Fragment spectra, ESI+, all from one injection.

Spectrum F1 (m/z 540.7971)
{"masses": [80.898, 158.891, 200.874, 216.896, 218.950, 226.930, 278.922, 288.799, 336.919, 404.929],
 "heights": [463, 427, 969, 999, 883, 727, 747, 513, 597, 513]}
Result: Likely inorganic or metal-containing ion. Retention time: 6.9 min.

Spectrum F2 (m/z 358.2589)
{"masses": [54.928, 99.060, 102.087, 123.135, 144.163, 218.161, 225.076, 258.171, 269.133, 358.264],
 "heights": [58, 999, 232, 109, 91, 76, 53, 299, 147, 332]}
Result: Best ion formula, uncertain: C19H36NO5+. This scan alone may not settle the call. Some main peaks are unassigned, so the spectrum may be mixed. Retention time: 6.9 min.

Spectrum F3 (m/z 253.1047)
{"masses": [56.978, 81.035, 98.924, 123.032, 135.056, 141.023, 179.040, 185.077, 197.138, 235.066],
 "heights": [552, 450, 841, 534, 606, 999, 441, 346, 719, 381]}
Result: Best ion formula, uncertain: C9H13N6O3+. This scan alone may not settle the call. Some main peaks are unassigned, so the spectrum may be mixed. Retention time: 6.9 min.

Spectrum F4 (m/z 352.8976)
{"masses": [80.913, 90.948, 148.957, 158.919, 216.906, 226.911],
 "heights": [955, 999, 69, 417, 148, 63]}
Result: Likely inorganic or metal-containing ion. Retention time: 6.9 min.

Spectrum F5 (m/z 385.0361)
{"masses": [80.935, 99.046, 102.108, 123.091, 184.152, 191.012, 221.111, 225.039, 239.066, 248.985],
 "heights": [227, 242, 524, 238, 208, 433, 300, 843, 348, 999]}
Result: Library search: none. Formula: undetermined. Retention time: 6.9 min.

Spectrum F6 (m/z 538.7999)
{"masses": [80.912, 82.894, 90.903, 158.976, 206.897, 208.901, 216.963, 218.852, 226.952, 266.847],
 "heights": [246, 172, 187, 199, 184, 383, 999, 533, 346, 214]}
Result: Likely inorganic or metal-containing ion. Retention time: 6.9 min.

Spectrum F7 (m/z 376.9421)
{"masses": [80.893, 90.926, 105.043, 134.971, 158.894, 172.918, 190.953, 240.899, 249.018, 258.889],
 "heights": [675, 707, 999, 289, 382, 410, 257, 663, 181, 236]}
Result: Likely inorganic or metal-containing ion. Retention time: 6.9 min.

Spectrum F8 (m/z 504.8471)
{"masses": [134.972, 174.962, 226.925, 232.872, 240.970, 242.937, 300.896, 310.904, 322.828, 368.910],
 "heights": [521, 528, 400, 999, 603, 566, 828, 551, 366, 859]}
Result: Likely inorganic or metal-containing ion. Retention time: 6.9 min.

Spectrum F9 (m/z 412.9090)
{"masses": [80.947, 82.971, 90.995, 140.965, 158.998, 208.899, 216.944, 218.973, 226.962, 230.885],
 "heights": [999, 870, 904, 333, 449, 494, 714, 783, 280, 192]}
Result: Likely inorganic or metal-containing ion. Retention time: 6.9 min.

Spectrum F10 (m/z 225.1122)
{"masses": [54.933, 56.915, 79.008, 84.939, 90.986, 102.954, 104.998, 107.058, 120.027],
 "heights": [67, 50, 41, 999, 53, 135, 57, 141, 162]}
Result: Ion formula C12H17O4+; adduct and structure open. This scan alone may not settle the call. Some main peaks are unassigned, so the spectrum may be mixed. Retention time: 6.9 min.

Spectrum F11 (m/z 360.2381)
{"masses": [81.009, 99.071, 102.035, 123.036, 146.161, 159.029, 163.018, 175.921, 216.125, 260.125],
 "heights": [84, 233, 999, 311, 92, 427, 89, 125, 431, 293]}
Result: Best ion formula, uncertain: C18H34NO6+. Retention time: 6.9 min.

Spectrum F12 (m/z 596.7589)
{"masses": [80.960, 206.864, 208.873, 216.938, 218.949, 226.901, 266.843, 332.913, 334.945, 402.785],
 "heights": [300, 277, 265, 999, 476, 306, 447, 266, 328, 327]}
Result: Likely inorganic or metal-containing ion. Retention time: 6.9 min.

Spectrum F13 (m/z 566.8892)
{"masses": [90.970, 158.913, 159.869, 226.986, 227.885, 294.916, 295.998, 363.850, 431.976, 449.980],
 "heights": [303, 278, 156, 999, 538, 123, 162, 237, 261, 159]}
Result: Likely inorganic or metal-containing ion. This scan alone may not settle the call. Retention time: 6.9 min.

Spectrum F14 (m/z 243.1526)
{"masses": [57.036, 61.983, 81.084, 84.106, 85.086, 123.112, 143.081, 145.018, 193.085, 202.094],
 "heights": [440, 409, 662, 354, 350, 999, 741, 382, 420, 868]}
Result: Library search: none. Formula: undetermined. Retention time: 6.9 min.

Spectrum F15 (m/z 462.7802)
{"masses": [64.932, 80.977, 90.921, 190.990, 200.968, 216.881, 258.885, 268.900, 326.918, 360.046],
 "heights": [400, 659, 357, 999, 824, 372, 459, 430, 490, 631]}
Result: Likely inorganic or metal-containing ion. Retention time: 6.9 min.

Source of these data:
Species: Homo sapiens
MS platform: Orbitrap Eclipse
Preparation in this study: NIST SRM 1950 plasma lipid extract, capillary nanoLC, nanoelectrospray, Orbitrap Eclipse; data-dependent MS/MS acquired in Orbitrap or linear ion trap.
Method: MS/MS in quadrupole linear ion trap
Material: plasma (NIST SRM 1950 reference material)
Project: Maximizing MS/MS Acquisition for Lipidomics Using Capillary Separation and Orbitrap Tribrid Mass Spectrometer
Keywords: lipidomics, nanoLC, tribrid instrument
